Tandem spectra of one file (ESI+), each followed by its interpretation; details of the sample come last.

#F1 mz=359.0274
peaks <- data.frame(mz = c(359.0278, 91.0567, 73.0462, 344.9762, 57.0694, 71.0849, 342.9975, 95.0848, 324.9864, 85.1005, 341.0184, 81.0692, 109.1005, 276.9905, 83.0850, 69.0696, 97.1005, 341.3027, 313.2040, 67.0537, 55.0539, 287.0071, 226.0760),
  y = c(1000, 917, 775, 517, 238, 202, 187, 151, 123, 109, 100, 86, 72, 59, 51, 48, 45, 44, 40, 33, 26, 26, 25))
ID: Low-mass fragments fit 109.1005 C8H13+, 95.0848 C7H11+, 85.1005 C6H13+, 83.0850 C6H11+, 81.0692 C6H9+, 71.0849 C5H11+, 69.0696 C5H9+, 57.0694 C4H9+. RT 337 s.

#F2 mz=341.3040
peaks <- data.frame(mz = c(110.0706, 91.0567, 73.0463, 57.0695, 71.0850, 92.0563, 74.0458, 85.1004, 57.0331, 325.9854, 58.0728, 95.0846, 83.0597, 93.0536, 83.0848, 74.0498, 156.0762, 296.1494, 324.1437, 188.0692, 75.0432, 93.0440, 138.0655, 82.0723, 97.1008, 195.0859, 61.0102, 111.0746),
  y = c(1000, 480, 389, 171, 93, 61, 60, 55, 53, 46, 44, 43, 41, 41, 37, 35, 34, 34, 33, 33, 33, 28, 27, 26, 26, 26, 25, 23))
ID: Ion formula C21H41O3+; adduct and structure open. A better scan would help confirm this. Much of the strong signal is not assigned to this ion. RT 339 s.

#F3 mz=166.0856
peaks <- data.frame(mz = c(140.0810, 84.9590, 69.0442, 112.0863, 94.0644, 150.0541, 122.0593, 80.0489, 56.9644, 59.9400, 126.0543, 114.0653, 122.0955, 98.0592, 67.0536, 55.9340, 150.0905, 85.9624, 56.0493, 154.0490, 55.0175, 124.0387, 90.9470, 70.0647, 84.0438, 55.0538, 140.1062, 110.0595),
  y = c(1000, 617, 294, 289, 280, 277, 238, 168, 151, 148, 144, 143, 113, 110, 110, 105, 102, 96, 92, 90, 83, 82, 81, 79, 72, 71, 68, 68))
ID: Ion formula C9H12NO2+; adduct and structure open. A better scan would help confirm this. Much of the strong signal is not assigned to this ion. RT 340 s.

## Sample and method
Organism: Homo sapiens
MS platform: Orbitrap Fusion Lumos
Run details: material: plasma (NIST RM 8231 suite); extract: cold ethanol protein precipitation; method: C18 HSS T3, positive mode; group: suite 2 material C
Data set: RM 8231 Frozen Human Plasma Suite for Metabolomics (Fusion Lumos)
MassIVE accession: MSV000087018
